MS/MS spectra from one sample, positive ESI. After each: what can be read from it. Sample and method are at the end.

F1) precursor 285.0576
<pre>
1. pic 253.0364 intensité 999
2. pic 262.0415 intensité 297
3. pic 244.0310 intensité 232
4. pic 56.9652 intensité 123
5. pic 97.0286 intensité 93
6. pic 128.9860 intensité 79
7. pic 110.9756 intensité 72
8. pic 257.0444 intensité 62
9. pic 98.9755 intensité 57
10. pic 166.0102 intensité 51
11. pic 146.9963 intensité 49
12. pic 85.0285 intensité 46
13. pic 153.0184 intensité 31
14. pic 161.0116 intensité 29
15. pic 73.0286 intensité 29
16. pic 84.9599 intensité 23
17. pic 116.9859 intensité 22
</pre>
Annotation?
Likely metal adduct ion. Elutes at 13.8 min.

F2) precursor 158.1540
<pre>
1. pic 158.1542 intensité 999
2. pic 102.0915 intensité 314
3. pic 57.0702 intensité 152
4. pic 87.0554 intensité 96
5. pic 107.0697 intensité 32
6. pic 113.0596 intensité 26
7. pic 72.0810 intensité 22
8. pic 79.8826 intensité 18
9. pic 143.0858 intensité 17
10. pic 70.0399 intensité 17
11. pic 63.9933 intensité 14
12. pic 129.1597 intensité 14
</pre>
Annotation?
Likely formula C9H19NO ([M+H]+, ion C9H20NO+). Elutes at 18.7 min.
Fragment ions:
- 158.1542: C9H20NO+ precursor
- 102.0915: C5H12NO+ (loss of C4H8)
- 72.0810: C4H10N+ (loss of C5H10O)
- 57.0702: C4H9+

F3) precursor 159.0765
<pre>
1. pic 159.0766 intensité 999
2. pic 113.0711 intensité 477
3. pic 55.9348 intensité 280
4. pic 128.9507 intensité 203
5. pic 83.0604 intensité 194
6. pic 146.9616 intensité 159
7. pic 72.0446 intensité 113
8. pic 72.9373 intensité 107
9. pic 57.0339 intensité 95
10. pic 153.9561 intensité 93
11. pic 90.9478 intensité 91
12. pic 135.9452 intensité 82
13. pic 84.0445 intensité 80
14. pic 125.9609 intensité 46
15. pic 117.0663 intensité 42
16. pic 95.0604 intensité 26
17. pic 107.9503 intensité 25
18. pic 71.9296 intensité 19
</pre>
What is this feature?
[M+H]+ of C6H10N2O3; best candidate, uncertain: 5-hydroxyectoine, CC1=NC(C(=O)O)C(O)CN1. Elutes at 1.3 min.

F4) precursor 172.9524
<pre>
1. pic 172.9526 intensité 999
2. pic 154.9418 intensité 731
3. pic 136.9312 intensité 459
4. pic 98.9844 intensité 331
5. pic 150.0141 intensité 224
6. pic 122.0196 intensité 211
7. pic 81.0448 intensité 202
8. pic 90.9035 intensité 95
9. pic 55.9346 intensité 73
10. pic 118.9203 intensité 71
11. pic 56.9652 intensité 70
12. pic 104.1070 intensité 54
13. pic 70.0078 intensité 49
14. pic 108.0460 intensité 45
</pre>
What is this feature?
Likely inorganic or metal-containing ion. Elutes at 1.4 min.

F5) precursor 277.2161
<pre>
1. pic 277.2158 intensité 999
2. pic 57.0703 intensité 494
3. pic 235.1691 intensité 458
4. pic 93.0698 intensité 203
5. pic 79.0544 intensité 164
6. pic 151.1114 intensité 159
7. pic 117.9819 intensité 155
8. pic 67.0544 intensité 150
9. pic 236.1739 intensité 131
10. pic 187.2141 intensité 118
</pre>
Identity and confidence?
Likely formula C18H28O2 ([M+H]+, ion C18H29O2+). Elutes at 18.4 min.
Fragment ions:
- 277.2158: C18H29O2+ precursor
- 235.1691: C15H23O2+ (loss of C3H6)
- 151.1114: C10H15O+
- 93.0698: C7H9+
- 79.0544: C6H7+
- 67.0544: C5H7+
- 57.0703: C4H9+

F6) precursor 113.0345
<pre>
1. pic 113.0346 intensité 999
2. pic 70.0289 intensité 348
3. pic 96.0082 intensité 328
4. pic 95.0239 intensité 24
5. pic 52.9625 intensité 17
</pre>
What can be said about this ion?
[M+H]+ of C4H4N2O2; probably Uracil, O=c1cc[nH]c(=O)[nH]1 or a near isomer. Likely class: Diazines. Elutes at 3.1 min.
Possible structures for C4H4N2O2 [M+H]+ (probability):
- 40% Uracil, O=c1cc[nH]c(=O)[nH]1
- 60% other
Fragment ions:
- 113.0346: C4H5N2O2+ precursor
- 96.0082: C4H2NO2+ (loss of NH3)
- 95.0239: C4H3N2O+ (loss of H2O)
- 70.0289: C3H4NO+ (loss of HNCO)

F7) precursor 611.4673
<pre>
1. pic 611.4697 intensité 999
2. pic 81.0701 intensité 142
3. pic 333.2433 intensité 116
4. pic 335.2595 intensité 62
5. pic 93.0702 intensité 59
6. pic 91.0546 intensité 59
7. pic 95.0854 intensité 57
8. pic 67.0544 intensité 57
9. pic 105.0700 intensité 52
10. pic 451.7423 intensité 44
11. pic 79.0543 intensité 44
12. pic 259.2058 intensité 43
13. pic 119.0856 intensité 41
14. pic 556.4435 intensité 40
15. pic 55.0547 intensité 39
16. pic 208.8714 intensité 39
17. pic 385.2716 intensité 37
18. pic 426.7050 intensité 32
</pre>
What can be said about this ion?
Likely formula C39H62O5 ([M+H]+, ion C39H63O5+). Elutes at 19.7 min.
Fragment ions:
- 611.4697: C39H63O5+ precursor
- 335.2595: C21H35O3+
- 333.2433: C21H33O3+
- 259.2058: C18H27O+
- 119.0856: C9H11+
- 105.0700: C8H9+
- 95.0854: C7H11+
- 93.0702: C7H9+
- 91.0546: C7H7+
- 81.0701: C6H9+
- 79.0543: C6H7+
- 67.0544: C5H7+
- 55.0547: C4H7+

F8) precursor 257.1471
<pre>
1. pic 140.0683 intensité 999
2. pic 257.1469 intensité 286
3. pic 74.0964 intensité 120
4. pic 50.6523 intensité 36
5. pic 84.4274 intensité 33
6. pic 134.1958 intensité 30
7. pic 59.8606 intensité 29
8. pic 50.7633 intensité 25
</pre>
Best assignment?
The ion is C10H22N2NaO4+. Elutes at 1.4 min.
Fragment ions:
- 257.1469: C10H22N2NaO4+ precursor
- 140.0683: C5H11NNaO2+
- 74.0964: C4H12N+

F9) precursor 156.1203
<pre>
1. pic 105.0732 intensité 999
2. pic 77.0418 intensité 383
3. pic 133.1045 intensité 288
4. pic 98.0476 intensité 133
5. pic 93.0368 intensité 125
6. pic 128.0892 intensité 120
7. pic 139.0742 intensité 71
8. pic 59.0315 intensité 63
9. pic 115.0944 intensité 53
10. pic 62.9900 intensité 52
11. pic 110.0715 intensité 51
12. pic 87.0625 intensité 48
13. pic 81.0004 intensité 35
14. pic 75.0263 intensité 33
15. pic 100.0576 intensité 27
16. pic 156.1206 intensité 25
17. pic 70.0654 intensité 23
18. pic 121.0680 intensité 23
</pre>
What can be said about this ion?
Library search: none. No formula scored well. Losses from the precursor: C2H4 to 128.0892. Elutes at 19.5 min.

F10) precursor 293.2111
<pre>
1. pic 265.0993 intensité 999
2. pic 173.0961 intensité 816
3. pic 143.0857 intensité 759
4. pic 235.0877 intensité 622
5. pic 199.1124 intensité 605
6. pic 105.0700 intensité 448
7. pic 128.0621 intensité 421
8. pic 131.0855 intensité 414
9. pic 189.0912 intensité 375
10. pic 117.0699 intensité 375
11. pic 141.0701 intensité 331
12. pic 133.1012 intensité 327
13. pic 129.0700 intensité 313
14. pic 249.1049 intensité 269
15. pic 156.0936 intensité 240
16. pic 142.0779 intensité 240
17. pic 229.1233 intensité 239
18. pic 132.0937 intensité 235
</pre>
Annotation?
Likely calcium adduct ion: CaC12H33N2O3+. Elutes at 18.1 min.

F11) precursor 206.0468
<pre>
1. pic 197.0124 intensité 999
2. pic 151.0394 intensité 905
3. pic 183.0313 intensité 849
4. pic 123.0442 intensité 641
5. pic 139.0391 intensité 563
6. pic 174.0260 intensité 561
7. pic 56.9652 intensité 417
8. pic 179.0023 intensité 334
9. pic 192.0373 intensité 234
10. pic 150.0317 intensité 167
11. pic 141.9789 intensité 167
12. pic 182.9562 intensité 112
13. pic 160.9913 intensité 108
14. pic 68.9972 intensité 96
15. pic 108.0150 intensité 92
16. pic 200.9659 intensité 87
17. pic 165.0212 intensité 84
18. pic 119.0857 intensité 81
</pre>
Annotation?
Likely calcium adduct ion: CaC7H13NO2Na+. Elutes at 6.7 min.

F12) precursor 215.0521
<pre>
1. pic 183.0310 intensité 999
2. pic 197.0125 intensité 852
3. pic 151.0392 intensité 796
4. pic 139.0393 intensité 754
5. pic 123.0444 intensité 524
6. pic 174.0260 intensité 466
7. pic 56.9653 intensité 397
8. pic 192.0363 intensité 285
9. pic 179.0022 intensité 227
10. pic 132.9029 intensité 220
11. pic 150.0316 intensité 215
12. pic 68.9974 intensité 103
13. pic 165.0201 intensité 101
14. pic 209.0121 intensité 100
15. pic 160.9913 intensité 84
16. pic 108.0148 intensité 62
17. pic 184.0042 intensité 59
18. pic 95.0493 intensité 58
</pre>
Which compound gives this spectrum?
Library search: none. No formula scored well. Elutes at 7.9 min.

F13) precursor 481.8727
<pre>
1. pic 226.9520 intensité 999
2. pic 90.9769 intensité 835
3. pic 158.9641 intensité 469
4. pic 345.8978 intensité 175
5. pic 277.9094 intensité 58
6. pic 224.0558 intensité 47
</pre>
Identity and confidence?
Likely inorganic or metal-containing ion. Elutes at 22.7 min.

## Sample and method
Species: Camellia sinensis
Instrument: Thermo Q-Exactive Focus
Treatment: Pu-erh tea
Material: dark tea leaves
Factory: Yunnan Xiaguan Tea Factory Tuocha (Group) Co. Ltd
Time: 1 years storage
Project: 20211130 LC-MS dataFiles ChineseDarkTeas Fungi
